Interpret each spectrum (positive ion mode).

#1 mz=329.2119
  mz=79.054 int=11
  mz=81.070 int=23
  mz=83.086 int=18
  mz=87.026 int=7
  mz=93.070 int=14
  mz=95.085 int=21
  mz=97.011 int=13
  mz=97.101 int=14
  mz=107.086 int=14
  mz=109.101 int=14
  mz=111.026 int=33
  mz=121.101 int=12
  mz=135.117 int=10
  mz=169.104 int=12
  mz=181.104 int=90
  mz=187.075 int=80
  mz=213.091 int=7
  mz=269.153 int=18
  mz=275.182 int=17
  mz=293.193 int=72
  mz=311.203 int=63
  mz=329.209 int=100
Tentative composition C21H29O3+. This spectrum alone may not be enough to confirm it. Elutes at 10.8 min.

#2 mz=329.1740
  mz=81.070 int=9 (C6H9+)
  mz=95.085 int=5 (C7H11+)
  mz=111.026 int=7
  mz=181.105 int=18
  mz=187.075 int=100 (C12H11O2+)
  mz=199.075 int=8 (C13H11O2+)
  mz=213.091 int=11 (C14H13O2+)
  mz=227.143 int=7 (C16H19O+)
  mz=269.153 int=19 (C18H21O2+ loss of C2H4O2)
  mz=293.192 int=15
  mz=311.203 int=21
  mz=329.172 int=7 (C20H25O4+ (precursor))
Tentative composition C20H25O4+. (p = 0.89). Elutes at 10.8 min.

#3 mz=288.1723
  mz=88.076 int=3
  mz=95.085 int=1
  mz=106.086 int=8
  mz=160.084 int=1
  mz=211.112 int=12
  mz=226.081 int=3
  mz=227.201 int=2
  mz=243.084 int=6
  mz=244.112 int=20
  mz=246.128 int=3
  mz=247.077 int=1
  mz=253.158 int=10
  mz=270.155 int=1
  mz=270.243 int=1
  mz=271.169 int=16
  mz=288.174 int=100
By mass alone: 106.086 C4H12NO2+, 88.076 C4H10NO+. Formula: undetermined. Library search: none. Elutes at 10.8 min.

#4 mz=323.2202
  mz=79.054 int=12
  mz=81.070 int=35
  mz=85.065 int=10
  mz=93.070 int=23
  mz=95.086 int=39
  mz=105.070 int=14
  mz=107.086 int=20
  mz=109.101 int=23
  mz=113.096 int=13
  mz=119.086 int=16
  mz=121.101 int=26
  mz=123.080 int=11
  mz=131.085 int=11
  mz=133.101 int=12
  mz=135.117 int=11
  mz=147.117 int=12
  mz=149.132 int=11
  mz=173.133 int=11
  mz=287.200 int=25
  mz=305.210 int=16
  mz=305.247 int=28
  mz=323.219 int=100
Losses from the precursor: H2O to 305.210, 2 H2O to 287.200. By mass alone: 173.133 C13H17+, 149.132 C11H17+, 147.117 C11H15+, 135.117 C10H15+, 133.101 C10H13+, 131.085 C10H11+, 121.101 C9H13+, 119.086 C9H11+, 109.101 C8H13+, 107.086 C8H11+, 105.070 C8H9+, 95.086 C7H11+, 93.070 C7H9+, 81.070 C6H9+, 79.054 C6H7+. Formula: undetermined. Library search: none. Elutes at 10.5 min.

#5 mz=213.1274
  mz=88.076 int=9
  mz=155.086 int=8 (C12H11+ loss of C3H6O)
  mz=157.101 int=6 (C12H13+ loss of C3H4O)
  mz=170.109 int=69 (C13H14+•)
  mz=171.080 int=5 (C12H11O+ loss of C3H6)
  mz=172.170 int=100
  mz=185.132 int=41 (C14H17+ loss of CO)
  mz=195.117 int=8 (C15H15+ loss of H2O)
  mz=198.104 int=7
  mz=213.127 int=78 (C15H17O+ (precursor))
The ion is C15H17O+. (p = 0.93). Elutes at 10.4 min.

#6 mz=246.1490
  mz=94.065 int=34 (C6H8N+)
  mz=111.044 int=100 (C6H7O2+)
  mz=146.060 int=22 (C9H8NO+)
  mz=158.096 int=9 (C11H12N+ loss of C4H8O2)
  mz=186.091 int=21 (C12H12NO+ loss of C3H8O)
  mz=204.102 int=20 (C12H14NO2+ loss of C3H6)
  mz=229.080 int=20
  mz=246.150 int=22 (C15H20NO2+ (precursor))
Likely formula C15H19NO2 ([M+H]+, ion C15H20NO2+). (p = 0.82). Elutes at 10.7 min.

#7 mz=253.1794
  mz=81.070 int=17 (C6H9+)
  mz=93.070 int=26 (C7H9+)
  mz=95.085 int=21 (C7H11+)
  mz=105.034 int=100 (C7H5O+)
  mz=105.070 int=13 (C8H9+)
  mz=107.086 int=24 (C8H11+)
  mz=109.101 int=10 (C8H13+)
  mz=119.085 int=18 (C9H11+)
  mz=121.101 int=13 (C9H13+)
  mz=133.101 int=15 (C10H13+)
  mz=135.117 int=23 (C10H15+)
  mz=139.075 int=57 (C8H11O2+)
  mz=147.117 int=17 (C11H15+)
  mz=149.133 int=16 (C11H17+)
  mz=163.075 int=100
  mz=175.148 int=29 (C13H19+ loss of C2H6O3)
  mz=189.164 int=31 (C14H21+ loss of CH2O2 + H2O)
  mz=193.159 int=13 (C13H21O+ loss of C2H4O2)
  mz=195.138 int=11 (C12H19O2+ loss of C3H6O)
  mz=207.174 int=18 (C14H23O+ loss of CH2O2)
  mz=217.159 int=13 (C15H21O+ loss of 2 H2O)
  mz=235.169 int=40 (C15H23O2+ loss of H2O)
Likely formula C15H24O3 ([M+H]+, ion C15H25O3+). (p = 0.94). Elutes at 10.4 min.

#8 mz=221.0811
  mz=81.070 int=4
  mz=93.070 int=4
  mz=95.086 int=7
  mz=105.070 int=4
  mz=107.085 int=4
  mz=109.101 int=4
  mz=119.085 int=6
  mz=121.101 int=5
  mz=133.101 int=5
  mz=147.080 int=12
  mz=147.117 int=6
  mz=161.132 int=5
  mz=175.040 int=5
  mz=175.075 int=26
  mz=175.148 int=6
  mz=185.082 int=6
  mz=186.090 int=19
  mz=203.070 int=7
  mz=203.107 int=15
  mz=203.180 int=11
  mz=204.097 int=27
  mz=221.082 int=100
The ion is C12H13O4+. Elutes at 10.0 min.

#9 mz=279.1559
  mz=79.054 int=4 (C6H7+)
  mz=81.070 int=23 (C6H9+)
  mz=93.070 int=8 (C7H9+)
  mz=95.086 int=27 (C7H11+)
  mz=105.070 int=4 (C8H9+)
  mz=107.086 int=8 (C8H11+)
  mz=109.101 int=18 (C8H13+)
  mz=119.086 int=5 (C9H11+)
  mz=121.101 int=9 (C9H13+)
  mz=123.117 int=8 (C9H15+)
  mz=133.101 int=4 (C10H13+)
  mz=135.117 int=5 (C10H15+)
  mz=137.132 int=4 (C10H17+)
  mz=145.101 int=6 (C11H13+)
  mz=159.117 int=5 (C12H15+)
  mz=173.133 int=5 (C13H17+)
  mz=219.057 int=49
  mz=243.175 int=4
  mz=261.130 int=4
  mz=261.186 int=7
  mz=261.222 int=4
  mz=279.157 int=100 (C14H24NaO4+ (precursor))
The ion is C14H24NaO4+. (p = 0.93). Elutes at 9.9 min.

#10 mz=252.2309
  mz=81.070 int=79 (C6H9+)
  mz=83.086 int=37 (C6H11+)
  mz=91.054 int=15 (C7H7+)
  mz=93.070 int=23 (C7H9+)
  mz=95.086 int=100 (C7H11+)
  mz=97.101 int=19 (C7H13+)
  mz=107.086 int=23 (C8H11+)
  mz=109.101 int=51 (C8H13+)
  mz=114.091 int=13 (C6H12NO+)
  mz=119.086 int=32 (C9H11+)
  mz=121.101 int=25 (C9H13+)
  mz=123.117 int=28 (C9H15+)
  mz=133.101 int=36 (C10H13+)
  mz=135.117 int=25 (C10H15+)
  mz=137.132 int=26 (C10H17+)
  mz=147.117 int=25
  mz=151.148 int=19 (C11H19+)
  mz=161.132 int=17
  mz=217.195 int=66 (C16H25+ loss of H2O + NH3)
  mz=235.053 int=43
  mz=235.206 int=45 (C16H27O+ loss of NH3)
  mz=252.232 int=38 (C16H30NO+ (precursor))
Tentative composition C16H30NO+. This scan alone may not settle the call. (p = 0.84). Elutes at 10.5 min.

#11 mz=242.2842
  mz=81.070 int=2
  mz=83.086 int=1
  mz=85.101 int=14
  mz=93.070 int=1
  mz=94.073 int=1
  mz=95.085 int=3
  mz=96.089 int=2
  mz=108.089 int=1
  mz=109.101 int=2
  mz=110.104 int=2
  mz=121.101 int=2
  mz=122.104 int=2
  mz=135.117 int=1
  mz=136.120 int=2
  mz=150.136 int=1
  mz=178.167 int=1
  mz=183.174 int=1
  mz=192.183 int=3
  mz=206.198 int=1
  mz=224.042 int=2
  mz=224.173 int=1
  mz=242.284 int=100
The ion is C16H36N+. Elutes at 10.9 min.

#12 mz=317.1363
  mz=81.070 int=10 (C6H9+)
  mz=83.086 int=6 (C6H11+)
  mz=95.086 int=11 (C7H11+)
  mz=97.101 int=8 (C7H13+)
  mz=109.101 int=7 (C8H13+)
  mz=115.075 int=87 (C6H11O2+)
  mz=119.085 int=5 (C9H11+)
  mz=121.101 int=6 (C9H13+)
  mz=123.117 int=6 (C9H15+)
  mz=133.101 int=5 (C10H13+)
  mz=135.117 int=5 (C10H15+)
  mz=147.117 int=5 (C11H15+)
  mz=203.031 int=80 (C9H8NaO4+)
  mz=229.123 int=5 (C15H17O2+ loss of CH5NaO3)
  mz=245.078 int=6 (C12H14NaO4+ loss of C4H8O)
  mz=271.170 int=6
  mz=271.205 int=9
  mz=281.153 int=6
  mz=299.163 int=8
  mz=299.201 int=12
  mz=299.277 int=6
  mz=317.136 int=100 (C16H22NaO5+ (precursor))
Likely formula C16H22O5 ([M+Na]+, ion C16H22NaO5+). (p = 0.85). Elutes at 10.3 min.

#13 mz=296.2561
  mz=79.055 int=18 (C6H7+)
  mz=81.070 int=47 (C6H9+)
  mz=83.086 int=32 (C6H11+)
  mz=93.070 int=34 (C7H9+)
  mz=95.086 int=56 (C7H11+)
  mz=97.101 int=16 (C7H13+)
  mz=107.086 int=36 (C8H11+)
  mz=109.101 int=45 (C8H13+)
  mz=121.101 int=35 (C9H13+)
  mz=125.096 int=19 (C8H13O+)
  mz=133.065 int=19 (C9H9O+)
  mz=134.068 int=26
  mz=135.117 int=50 (C10H15+)
  mz=149.023 int=90
  mz=150.027 int=94
  mz=153.128 int=60 (C10H17O+)
  mz=233.226 int=18 (C17H29+ loss of CH5NO2)
  mz=243.211 int=20 (C18H27+ loss of 2 H2O + NH3)
  mz=261.221 int=29 (C18H29O+ loss of H2O + NH3)
  mz=278.218 int=22
  mz=279.231 int=100 (C18H31O2+ loss of NH3)
  mz=296.258 int=23 (C18H34NO2+ (precursor))
Tentative composition C18H34NO2+. This scan alone may not settle the call. (p = 0.87). Elutes at 10.5 min.

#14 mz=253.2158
  mz=81.070 int=18 (C6H9+)
  mz=83.086 int=13 (C6H11+)
  mz=95.086 int=31 (C7H11+)
  mz=97.101 int=8 (C7H13+)
  mz=105.034 int=92
  mz=107.085 int=11 (C8H11+)
  mz=109.101 int=18 (C8H13+)
  mz=113.060 int=11 (C6H9O2+)
  mz=121.101 int=10 (C9H13+)
  mz=123.117 int=8 (C9H15+)
  mz=127.075 int=18 (C7H11O2+)
  mz=133.101 int=11 (C10H13+)
  mz=135.117 int=15 (C10H15+)
  mz=141.091 int=86 (C8H13O2+)
  mz=163.075 int=100
  mz=169.122 int=8 (C10H17O2+ loss of C6H12)
  mz=189.164 int=9 (C14H21+ loss of C2H8O2)
  mz=197.153 int=29 (C12H21O2+ loss of C4H8)
  mz=217.195 int=10 (C16H25+ loss of 2 H2O)
  mz=235.170 int=10
  mz=235.205 int=8 (C16H27O+ loss of H2O)
  mz=253.216 int=20 (C16H29O2+ (precursor))
Tentative composition C16H29O2+. (p = 0.81). Elutes at 10.6 min.

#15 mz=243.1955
  mz=79.054 int=12 (C6H7+)
  mz=81.070 int=47 (C6H9+)
  mz=83.086 int=35 (C6H11+)
  mz=85.065 int=79 (C5H9O+)
  mz=93.070 int=12 (C7H9+)
  mz=95.086 int=60 (C7H11+)
  mz=97.101 int=41 (C7H13+)
  mz=107.086 int=28 (C8H11+)
  mz=109.101 int=70 (C8H13+)
  mz=111.117 int=19 (C8H15+)
  mz=119.086 int=17 (C9H11+)
  mz=121.101 int=27 (C9H13+)
  mz=123.117 int=53 (C9H15+)
  mz=133.101 int=29 (C10H13+)
  mz=137.132 int=18 (C10H17+)
  mz=147.117 int=15 (C11H15+ loss of C3H12O3)
  mz=179.179 int=22 (C13H23+ loss of CH2O2 + H2O)
  mz=189.164 int=62 (C14H21+ loss of 3 H2O)
  mz=197.190 int=18 (C13H25O+ loss of CH2O2)
  mz=207.174 int=21 (C14H23O+ loss of 2 H2O)
  mz=226.081 int=100
  mz=243.196 int=68 (C14H27O3+ (precursor))
Likely formula C14H26O3 ([M+H]+, ion C14H27O3+). Class: Fatty Acyls. (p = 0.93). Elutes at 10.8 min.
Candidates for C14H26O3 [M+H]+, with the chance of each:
- 9-oxotetradecanoic acid, CCCCCC(=O)CCCCCCCC(=O)O: 29%
- 13-keto myristic acid, CC(=O)CCCCCCCCCCCC(=O)O: 4%
- not listed: 67%
